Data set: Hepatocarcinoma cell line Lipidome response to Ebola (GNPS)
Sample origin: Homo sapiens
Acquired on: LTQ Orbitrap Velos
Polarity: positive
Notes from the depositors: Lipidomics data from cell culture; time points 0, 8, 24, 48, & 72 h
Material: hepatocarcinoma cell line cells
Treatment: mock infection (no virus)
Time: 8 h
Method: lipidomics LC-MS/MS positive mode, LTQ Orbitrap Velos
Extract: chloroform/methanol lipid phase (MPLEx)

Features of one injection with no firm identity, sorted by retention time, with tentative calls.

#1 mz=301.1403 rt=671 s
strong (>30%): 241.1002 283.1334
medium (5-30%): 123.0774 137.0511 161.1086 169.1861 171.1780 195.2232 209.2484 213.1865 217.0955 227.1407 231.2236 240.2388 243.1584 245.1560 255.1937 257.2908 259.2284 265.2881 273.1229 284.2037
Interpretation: Best ion formula, uncertain: C16H22NaO4+. A better scan would help confirm this.

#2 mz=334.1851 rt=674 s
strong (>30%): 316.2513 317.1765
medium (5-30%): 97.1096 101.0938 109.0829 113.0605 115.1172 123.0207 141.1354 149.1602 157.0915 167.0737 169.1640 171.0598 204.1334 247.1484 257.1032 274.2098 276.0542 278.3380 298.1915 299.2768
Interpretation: Best ion formula, uncertain: C15H28NO7+. A better scan would help confirm this. Some main peaks are unassigned, so the spectrum may be mixed.

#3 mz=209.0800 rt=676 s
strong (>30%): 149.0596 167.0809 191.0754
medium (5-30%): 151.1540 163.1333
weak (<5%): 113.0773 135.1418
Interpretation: Ion C11H13O4+, likely [M+H]+ of C11H12O4; structure open. Some main peaks are unassigned, so the spectrum may be mixed.

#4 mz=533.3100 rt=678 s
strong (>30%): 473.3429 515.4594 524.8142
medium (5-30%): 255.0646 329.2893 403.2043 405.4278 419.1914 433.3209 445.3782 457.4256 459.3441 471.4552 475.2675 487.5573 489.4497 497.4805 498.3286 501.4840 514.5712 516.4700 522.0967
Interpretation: Best ion formula, uncertain: C30H45O8+. A better scan would help confirm this. Some main peaks are unassigned, so the spectrum may be mixed.

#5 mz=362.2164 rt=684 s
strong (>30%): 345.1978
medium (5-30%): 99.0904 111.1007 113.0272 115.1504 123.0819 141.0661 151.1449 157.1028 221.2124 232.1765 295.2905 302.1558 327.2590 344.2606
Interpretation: Composition C17H32NO7+; not identified further. A better scan would help confirm this. Some main peaks are unassigned, so the spectrum may be mixed.

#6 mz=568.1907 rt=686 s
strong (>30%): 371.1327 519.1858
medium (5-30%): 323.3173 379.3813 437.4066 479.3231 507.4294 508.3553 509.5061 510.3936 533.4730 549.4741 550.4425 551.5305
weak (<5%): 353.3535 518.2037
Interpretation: Reads as siloxane background ion. A better scan would help confirm this. Confidence 0.93.

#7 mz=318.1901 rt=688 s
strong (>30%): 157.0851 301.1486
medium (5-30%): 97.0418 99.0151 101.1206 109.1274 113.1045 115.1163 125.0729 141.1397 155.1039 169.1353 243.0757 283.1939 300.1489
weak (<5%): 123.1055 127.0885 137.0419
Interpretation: Composition C15H28NO6+; not identified further. A better scan would help confirm this. Some main peaks are unassigned, so the spectrum may be mixed.

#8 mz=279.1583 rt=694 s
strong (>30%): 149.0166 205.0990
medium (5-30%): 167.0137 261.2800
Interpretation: Composition C16H23O4+; not identified further. A better scan would help confirm this. Some main peaks are unassigned, so the spectrum may be mixed.

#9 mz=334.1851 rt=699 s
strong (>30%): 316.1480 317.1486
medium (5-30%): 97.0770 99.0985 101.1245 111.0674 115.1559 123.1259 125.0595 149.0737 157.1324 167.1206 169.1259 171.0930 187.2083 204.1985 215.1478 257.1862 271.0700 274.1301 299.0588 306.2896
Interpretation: Composition C15H28NO7+; not identified further. A better scan would help confirm this. Some main peaks are unassigned, so the spectrum may be mixed.

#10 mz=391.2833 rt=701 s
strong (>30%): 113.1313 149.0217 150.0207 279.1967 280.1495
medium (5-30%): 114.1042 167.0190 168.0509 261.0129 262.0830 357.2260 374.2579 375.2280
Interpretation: Best ion formula, uncertain: C24H39O4+. Some main peaks are unassigned, so the spectrum may be mixed.

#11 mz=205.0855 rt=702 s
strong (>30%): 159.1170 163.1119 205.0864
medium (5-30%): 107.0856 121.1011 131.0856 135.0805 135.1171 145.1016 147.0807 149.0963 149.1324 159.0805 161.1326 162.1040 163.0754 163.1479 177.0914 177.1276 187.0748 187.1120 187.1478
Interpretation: Best ion formula, uncertain: C12H13O3+. A better scan would help confirm this.

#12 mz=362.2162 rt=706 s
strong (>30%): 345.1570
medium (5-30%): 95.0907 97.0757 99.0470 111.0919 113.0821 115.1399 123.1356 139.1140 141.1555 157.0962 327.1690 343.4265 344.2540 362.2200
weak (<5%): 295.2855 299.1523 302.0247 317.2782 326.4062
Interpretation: Best ion formula, uncertain: C17H32NO7+. A better scan would help confirm this. Some main peaks are unassigned, so the spectrum may be mixed.

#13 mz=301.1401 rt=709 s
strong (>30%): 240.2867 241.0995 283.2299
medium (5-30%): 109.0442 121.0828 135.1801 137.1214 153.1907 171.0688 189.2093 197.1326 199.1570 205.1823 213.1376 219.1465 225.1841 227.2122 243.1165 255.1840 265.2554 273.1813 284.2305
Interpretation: Composition C16H22NaO4+; not identified further. A better scan would help confirm this. Some main peaks are unassigned, so the spectrum may be mixed.

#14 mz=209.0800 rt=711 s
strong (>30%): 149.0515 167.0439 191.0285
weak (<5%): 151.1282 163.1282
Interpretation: Composition C11H13O4+; not identified further. A better scan would help confirm this. Some main peaks are unassigned, so the spectrum may be mixed.

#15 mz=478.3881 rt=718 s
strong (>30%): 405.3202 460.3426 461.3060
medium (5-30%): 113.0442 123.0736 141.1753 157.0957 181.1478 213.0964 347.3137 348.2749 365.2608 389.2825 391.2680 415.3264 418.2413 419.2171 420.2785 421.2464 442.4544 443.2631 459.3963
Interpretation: Composition C29H52NO4+; not identified further. A better scan would help confirm this. Some main peaks are unassigned, so the spectrum may be mixed.

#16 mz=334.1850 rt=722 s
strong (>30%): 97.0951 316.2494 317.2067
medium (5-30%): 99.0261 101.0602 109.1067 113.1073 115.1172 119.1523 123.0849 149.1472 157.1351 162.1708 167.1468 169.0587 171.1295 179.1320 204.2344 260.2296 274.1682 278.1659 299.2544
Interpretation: By mass alone: 162.1708 C6H20N5+, 113.1073 C6H13N2+, 101.0602 C5H9O2+.

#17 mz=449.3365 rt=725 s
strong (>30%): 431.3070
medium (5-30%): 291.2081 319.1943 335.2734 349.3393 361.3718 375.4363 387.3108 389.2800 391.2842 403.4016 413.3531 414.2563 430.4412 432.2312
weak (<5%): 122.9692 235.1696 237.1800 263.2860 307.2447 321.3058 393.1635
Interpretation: Composition C26H45N2O4+; not identified further. A better scan would help confirm this.

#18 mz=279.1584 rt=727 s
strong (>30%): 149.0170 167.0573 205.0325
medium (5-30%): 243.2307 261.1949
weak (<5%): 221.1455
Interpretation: Composition C16H23O4+; not identified further. A better scan would help confirm this. Some main peaks are unassigned, so the spectrum may be mixed.

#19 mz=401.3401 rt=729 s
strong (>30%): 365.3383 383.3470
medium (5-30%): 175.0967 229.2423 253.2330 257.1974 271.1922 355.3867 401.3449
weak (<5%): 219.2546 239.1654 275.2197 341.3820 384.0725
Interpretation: Best ion formula, uncertain: C27H45O2+. A better scan would help confirm this. Some main peaks are unassigned, so the spectrum may be mixed.

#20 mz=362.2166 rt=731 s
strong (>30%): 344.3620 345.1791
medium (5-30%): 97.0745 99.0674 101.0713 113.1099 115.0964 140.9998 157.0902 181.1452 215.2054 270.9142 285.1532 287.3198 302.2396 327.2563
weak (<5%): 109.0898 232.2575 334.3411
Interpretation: Composition C17H32NO7+; not identified further. A better scan would help confirm this.

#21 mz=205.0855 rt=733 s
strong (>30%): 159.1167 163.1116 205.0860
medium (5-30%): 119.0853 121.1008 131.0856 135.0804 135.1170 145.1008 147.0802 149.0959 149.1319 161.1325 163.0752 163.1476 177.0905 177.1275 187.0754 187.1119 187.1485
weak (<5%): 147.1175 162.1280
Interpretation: Best ion formula, uncertain: C12H13O3+. A better scan would help confirm this.

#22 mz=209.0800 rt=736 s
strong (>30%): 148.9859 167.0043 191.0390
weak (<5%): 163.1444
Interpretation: Best ion formula, uncertain: C11H13O4+. A better scan would help confirm this. Some main peaks are unassigned, so the spectrum may be mixed.
